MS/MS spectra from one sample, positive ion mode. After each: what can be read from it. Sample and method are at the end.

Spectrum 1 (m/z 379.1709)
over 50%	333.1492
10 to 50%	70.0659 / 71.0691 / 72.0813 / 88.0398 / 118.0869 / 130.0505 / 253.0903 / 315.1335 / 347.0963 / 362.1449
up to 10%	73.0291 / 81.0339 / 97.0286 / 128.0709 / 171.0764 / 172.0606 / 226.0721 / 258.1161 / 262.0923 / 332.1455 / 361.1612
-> By mass alone: 130.0505 C5H8NO3+, 128.0709 C6H10NO2+, 118.0869 C5H12NO2+, 97.0286 C5H5O2+, 88.0398 C3H6NO2+, 81.0339 C5H5O+, 73.0291 C3H5O2+, 72.0813 C4H10N+, 70.0659 C4H8N+. Often a marker: 70.0659 (proline immonium); isomers are possible. RT 133 s.

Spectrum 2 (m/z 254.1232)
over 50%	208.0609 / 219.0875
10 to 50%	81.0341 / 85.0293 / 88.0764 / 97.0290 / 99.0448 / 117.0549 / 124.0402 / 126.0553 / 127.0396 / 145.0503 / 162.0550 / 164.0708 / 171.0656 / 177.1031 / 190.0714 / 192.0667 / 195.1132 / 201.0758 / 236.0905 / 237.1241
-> Ion formula C9H20NO7+; adduct and structure open. This ion alone may not settle the call. Confidence 0.95. RT 133 s.
Fragment ions: 219.0875 C9H15O6+; 201.0758 C9H13O5+; 190.0714 C7H12NO5+; 171.0656 C8H11O4+; 164.0708 C9H10NO2+; 145.0503 C6H9O4+; 127.0396 C6H7O3+; 126.0553 C6H8NO2+; 124.0402 C6H6NO2+; 117.0549 C5H9O3+; 99.0448 C5H7O2+; 97.0290 C5H5O2+; 88.0764 C4H10NO+; 85.0293 C4H5O2+; 81.0341 C5H5O+

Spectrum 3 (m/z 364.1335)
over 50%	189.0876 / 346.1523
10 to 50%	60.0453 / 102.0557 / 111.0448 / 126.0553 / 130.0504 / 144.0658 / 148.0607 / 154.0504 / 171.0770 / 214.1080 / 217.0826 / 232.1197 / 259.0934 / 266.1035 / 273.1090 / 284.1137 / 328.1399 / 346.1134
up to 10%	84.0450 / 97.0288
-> Tentatively Ser-Glu-Glu, NC(CO)C(=O)NC(CCC(=O)O)C(=O)NC(CCC(=O)O)C(=O)O or a related isomer (C13H21N3O9, [M+H]+). Confidence 0.50. RT 133 s.
Fragment ions: 273.1090 C11H17N2O6+; 259.0934 C10H15N2O6+; 232.1197 C10H18NO5+; 217.0826 C8H13N2O5+; 214.1080 C10H16NO4+; 189.0876 C7H13N2O4+; 171.0770 C7H11N2O3+; 154.0504 C7H8NO3+; 148.0607 C5H10NO4+; 144.0658 C6H10NO3+; 130.0504 C5H8NO3+; 126.0553 C6H8NO2+; 111.0448 C6H7O2+; 102.0557 C4H8NO2+; 97.0288 C5H5O2+; 84.0450 C4H6NO+; 60.0453 C2H6NO+

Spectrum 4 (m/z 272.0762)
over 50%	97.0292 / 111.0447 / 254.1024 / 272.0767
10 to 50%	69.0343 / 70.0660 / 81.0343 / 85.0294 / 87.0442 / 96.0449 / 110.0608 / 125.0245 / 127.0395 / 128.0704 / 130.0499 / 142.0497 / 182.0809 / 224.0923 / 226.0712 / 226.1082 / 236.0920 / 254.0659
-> Tentative composition C11H14NO7+. Confidence 0.88. RT 133 s.
Fragment ions: 272.0767 precursor; 226.0712 C10H12NO5+; 142.0497 C6H8NO3+; 130.0499 C5H8NO3+; 128.0704 C6H10NO2+; 127.0395 C6H7O3+; 125.0245 C6H5O3+; 111.0447 C6H7O2+; 110.0608 C6H8NO+; 97.0292 C5H5O2+; 96.0449 C5H6NO+; 87.0442 C4H7O2+; 85.0294 C4H5O2+; 81.0343 C5H5O+; 70.0660 C4H8N+; 69.0343 C4H5O+

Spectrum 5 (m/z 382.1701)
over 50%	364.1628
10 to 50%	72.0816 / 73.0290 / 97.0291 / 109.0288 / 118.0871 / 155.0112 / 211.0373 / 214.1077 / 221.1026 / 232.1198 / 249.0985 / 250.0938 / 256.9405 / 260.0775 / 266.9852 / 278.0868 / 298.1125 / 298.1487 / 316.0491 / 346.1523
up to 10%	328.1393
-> Tentative composition C15H28NO10+. Confidence 0.51. RT 133 s.
Fragment ions: 364.1628 C15H26NO9+; 346.1523 C15H24NO8+; 250.0938 C9H16NO7+; 249.0985 C10H17O7+; 232.1198 C10H18NO5+; 221.1026 C9H17O6+; 214.1077 C10H16NO4+; 118.0871 C5H12NO2+; 109.0288 C6H5O2+; 97.0291 C5H5O2+; 73.0290 C3H5O2+; 72.0816 C4H10N+

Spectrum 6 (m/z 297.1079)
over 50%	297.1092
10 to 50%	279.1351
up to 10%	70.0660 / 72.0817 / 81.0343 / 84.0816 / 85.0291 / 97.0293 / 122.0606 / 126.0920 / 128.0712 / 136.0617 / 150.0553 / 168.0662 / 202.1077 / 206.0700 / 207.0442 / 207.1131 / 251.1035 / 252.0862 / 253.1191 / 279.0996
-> Ion C13H17N2O6+, likely [M+H]+ of C13H16N2O6; structure open. Confidence 0.70. RT 133 s.
Fragment ions: 297.1092 precursor; 279.0996 C13H15N2O5+; 253.1191 C12H17N2O4+; 251.1035 C12H15N2O4+; 207.1131 C11H15N2O2+; 206.0700 C10H10N2O3+•; 168.0662 C8H10NO3+; 150.0553 C8H8NO2+; 136.0617 C4H10NO4+; 128.0712 C6H10NO2+; 126.0920 C7H12NO+; 122.0606 C7H8NO+; 97.0293 C5H5O2+; 85.0291 C4H5O2+; 84.0816 C5H10N+; 81.0343 C5H5O+; 72.0817 C4H10N+; 70.0660 C4H8N+

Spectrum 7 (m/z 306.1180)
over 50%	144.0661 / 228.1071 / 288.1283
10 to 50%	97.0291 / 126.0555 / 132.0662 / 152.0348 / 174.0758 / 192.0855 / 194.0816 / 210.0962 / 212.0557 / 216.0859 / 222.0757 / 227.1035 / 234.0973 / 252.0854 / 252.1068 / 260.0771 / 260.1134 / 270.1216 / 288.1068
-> Ion formula C12H20NO8+; adduct and structure open. This scan alone may not settle the call. RT 133 s.

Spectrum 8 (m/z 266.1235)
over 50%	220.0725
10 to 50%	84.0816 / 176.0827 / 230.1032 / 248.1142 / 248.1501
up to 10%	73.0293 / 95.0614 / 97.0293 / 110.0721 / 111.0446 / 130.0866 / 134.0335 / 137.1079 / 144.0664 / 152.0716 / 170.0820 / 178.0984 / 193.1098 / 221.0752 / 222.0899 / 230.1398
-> Ion C10H20NO7+, likely [M+H]+ of C10H19NO7; structure open. Much of the strong signal is not assigned to this ion. RT 134 s.

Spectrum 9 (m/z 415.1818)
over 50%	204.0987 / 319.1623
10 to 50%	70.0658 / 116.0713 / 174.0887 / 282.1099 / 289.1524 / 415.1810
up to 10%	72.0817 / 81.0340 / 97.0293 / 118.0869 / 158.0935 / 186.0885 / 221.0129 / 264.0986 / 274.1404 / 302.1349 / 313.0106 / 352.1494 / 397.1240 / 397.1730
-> Ranked ion formulas (unconfirmed): C17H27N4O8+, score 0.54. Top candidate: [M+H]+ of C17H26N4O8. If C17H27N4O8+: assigned ions: 397.1730 C17H25N4O7+, 319.1623 C12H23N4O6+, 289.1524 C11H21N4O5+, 282.1099 C12H16N3O5+, 274.1404 C11H20N3O5+, 264.0986 C12H14N3O4+, 204.0987 C7H14N3O4+, 186.0885 C7H12N3O3+, 174.0887 C6H12N3O3+, 118.0869 C5H12NO2+, 116.0713 C5H10NO2+, 97.0293 C5H5O2+, 72.0817 C4H10N+, 70.0658 C4H8N+. RT 134 s.

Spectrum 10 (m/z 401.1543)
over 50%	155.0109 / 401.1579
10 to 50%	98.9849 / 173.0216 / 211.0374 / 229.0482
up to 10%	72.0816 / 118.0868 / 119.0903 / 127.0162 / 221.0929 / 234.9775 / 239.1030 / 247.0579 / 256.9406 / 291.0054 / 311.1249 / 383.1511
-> Tentative composition C17H25N2O9+. This ion alone may not settle the call. Much of the strong signal is not assigned to this ion. RT 134 s.

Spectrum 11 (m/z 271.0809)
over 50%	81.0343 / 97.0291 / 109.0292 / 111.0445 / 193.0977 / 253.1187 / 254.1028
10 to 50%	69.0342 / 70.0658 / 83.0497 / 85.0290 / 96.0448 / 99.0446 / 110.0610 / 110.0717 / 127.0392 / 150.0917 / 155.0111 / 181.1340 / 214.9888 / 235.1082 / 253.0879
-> Precursor loses C6H10O5 to 109.0292. By mass alone: 150.0917 C9H12NO+, 127.0392 C6H7O3+, 111.0445 C6H7O2+, 110.0717 C5H8N3+, 110.0610 C6H8NO+, 109.0292 C6H5O2+, 99.0446 C5H7O2+, 97.0291 C5H5O2+, 96.0448 C5H6NO+, 85.0290 C4H5O2+, 83.0497 C5H7O+, 81.0343 C5H5O+, 70.0658 C4H8N+, 69.0342 C4H5O+. Often a marker: 110.0717 (histidine immonium), 70.0658 (proline immonium); isomers are possible. RT 134 s.

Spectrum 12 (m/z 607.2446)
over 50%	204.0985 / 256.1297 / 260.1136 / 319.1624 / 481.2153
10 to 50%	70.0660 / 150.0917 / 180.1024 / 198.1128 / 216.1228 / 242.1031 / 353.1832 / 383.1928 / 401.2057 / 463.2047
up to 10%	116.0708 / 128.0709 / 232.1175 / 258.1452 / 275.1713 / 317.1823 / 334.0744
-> By mass alone: 150.0917 C9H12NO+, 128.0709 C6H10NO2+, 116.0708 C5H10NO2+. Ranked ion formulas (unconfirmed): C24H39N4O14+, score 0.37. RT 134 s.

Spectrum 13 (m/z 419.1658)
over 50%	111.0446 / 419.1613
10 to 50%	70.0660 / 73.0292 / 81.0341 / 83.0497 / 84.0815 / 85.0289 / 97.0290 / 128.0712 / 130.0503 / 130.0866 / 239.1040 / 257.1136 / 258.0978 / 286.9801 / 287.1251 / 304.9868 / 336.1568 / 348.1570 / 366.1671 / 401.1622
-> Precursor loses C5H8O4 to 287.1251, C6H10O5 to 257.1136, C6H12O6 to 239.1040. By mass alone: 130.0866 C6H12NO2+, 130.0503 C5H8NO3+, 128.0712 C6H10NO2+, 111.0446 C6H7O2+, 97.0290 C5H5O2+, 85.0289 C4H5O2+, 84.0815 C5H10N+, 83.0497 C5H7O+, 81.0341 C5H5O+, 73.0292 C3H5O2+. Often a marker: 84.0815 (lysine or pipecolate immonium); isomers are possible. RT 134 s.

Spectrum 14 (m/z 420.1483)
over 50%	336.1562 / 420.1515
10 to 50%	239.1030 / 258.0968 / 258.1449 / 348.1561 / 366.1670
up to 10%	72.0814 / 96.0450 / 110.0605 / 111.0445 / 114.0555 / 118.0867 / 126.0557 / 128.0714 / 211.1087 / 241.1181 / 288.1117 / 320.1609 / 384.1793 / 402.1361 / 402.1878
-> Precursor loses C6H10O5 to 258.0968. By mass alone: 128.0714 C6H10NO2+, 126.0557 C6H8NO2+, 118.0867 C5H12NO2+, 114.0555 C5H8NO2+, 110.0605 C6H8NO+, 96.0450 C5H6NO+, 72.0814 C4H10N+. RT 135 s.

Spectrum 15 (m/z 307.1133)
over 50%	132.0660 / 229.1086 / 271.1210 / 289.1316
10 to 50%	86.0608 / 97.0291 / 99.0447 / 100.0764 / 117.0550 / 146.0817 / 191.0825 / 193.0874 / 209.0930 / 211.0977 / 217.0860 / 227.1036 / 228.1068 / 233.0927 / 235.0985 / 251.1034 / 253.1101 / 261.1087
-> Ion C11H19N2O8+, likely [M+H]+ of C11H18N2O8; structure open. RT 135 s.

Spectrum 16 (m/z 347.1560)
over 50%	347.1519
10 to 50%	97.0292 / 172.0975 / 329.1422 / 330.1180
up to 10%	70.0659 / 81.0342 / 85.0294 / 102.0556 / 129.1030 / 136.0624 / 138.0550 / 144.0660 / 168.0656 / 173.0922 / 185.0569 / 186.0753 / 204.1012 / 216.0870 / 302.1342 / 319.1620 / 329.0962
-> Precursor loses CO to 319.1620. By mass alone: 172.0975 C8H14NO3+, 144.0660 C6H10NO3+, 136.0624 C5H6N5+, 129.1030 C6H13N2O+, 102.0556 C4H8NO2+, 97.0292 C5H5O2+, 81.0342 C5H5O+, 70.0659 C4H8N+. Often a marker: 136.0624 (protonated adenine), 70.0659 (proline immonium); isomers are possible. RT 135 s.

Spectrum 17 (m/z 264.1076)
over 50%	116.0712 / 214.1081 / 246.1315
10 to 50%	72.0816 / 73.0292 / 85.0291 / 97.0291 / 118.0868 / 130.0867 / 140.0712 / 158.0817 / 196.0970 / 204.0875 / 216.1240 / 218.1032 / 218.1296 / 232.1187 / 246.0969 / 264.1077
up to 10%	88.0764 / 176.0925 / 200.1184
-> Ion C10H18NO7+, likely [M+H]+ of C10H17NO7; structure open. RT 135 s.

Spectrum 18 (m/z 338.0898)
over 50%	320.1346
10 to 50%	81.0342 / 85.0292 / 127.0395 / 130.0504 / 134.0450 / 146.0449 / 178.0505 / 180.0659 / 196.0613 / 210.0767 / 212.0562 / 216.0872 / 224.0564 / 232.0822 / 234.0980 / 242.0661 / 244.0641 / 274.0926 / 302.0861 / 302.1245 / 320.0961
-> By mass alone: 130.0504 C5H8NO3+, 127.0395 C6H7O3+, 85.0292 C4H5O2+, 81.0342 C5H5O+. RT 135 s.

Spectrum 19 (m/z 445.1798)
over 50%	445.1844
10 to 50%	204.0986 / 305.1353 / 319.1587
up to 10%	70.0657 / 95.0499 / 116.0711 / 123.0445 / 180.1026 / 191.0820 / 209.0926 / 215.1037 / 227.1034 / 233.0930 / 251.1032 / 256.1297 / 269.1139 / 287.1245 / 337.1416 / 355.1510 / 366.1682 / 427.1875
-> By mass alone: 123.0445 C7H7O2+, 116.0711 C5H10NO2+, 95.0499 C6H7O+, 70.0657 C4H8N+. RT 135 s.

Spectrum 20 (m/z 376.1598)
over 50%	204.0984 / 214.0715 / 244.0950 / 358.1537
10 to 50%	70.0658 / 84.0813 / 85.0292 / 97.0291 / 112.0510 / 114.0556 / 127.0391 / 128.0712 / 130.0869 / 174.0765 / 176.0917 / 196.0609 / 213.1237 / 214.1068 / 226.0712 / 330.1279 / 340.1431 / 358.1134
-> By mass alone: 130.0869 C6H12NO2+, 128.0712 C6H10NO2+, 127.0391 C6H7O3+, 114.0556 C5H8NO2+, 112.0510 C4H6N3O+, 97.0291 C5H5O2+, 85.0292 C4H5O2+, 84.0813 C5H10N+, 70.0658 C4H8N+. Often a marker: 84.0813 (lysine or pipecolate immonium), 70.0658 (proline immonium); isomers are possible. RT 135 s.

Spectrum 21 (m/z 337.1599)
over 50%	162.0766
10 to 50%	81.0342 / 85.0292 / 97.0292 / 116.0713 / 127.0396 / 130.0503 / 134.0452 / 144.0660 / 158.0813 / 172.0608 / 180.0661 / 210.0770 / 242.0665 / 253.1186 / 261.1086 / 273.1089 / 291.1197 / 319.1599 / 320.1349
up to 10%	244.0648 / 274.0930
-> Ion C13H25N2O8+, likely [M+H]+ of C13H24N2O8; structure open. Confidence 0.86. RT 136 s.
Fragment ions: 320.1349 C13H22NO8+; 291.1197 C11H19N2O7+; 274.0930 C11H16NO7+; 273.1089 C11H17N2O6+; 261.1086 C10H17N2O6+; 253.1186 C12H17N2O4+; 242.0665 C10H12NO6+; 210.0770 C10H12NO4+; 180.0661 C9H10NO3+; 172.0608 C7H10NO4+; 162.0766 C6H12NO4+; 158.0813 C7H12NO3+; 144.0660 C6H10NO3+; 134.0452 C4H8NO4+; 130.0503 C5H8NO3+; 127.0396 C6H7O3+; 116.0713 C5H10NO2+; 97.0292 C5H5O2+; 85.0292 C4H5O2+; 81.0342 C5H5O+

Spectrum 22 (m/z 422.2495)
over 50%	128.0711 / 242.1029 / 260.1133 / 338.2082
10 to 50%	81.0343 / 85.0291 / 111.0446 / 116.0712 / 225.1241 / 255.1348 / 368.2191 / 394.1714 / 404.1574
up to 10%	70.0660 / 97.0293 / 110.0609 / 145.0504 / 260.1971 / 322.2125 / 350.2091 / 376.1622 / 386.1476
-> Precursor loses 3 H2O to 368.2191. By mass alone: 145.0504 C6H9O4+, 128.0711 C6H10NO2+, 116.0712 C5H10NO2+, 111.0446 C6H7O2+, 110.0609 C6H8NO+, 97.0293 C5H5O2+, 85.0291 C4H5O2+, 81.0343 C5H5O+. Ranked ion formulas (unconfirmed): C18H36N3O8+, score 0.16. RT 136 s.

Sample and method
Source given for the study: cereal vinegar sediment (food)
Mass spectrometer: Q Exactive HF-X
Study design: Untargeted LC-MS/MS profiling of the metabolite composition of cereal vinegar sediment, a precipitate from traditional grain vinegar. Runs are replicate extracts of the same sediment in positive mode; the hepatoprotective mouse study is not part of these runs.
Method: positive mode, HSS T3, Q Exactive HF-X
Material: cereal vinegar sediment
Extract: 80% methanol
Project: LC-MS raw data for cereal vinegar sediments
Keywords: cereal vinegar sediment, LC-MS
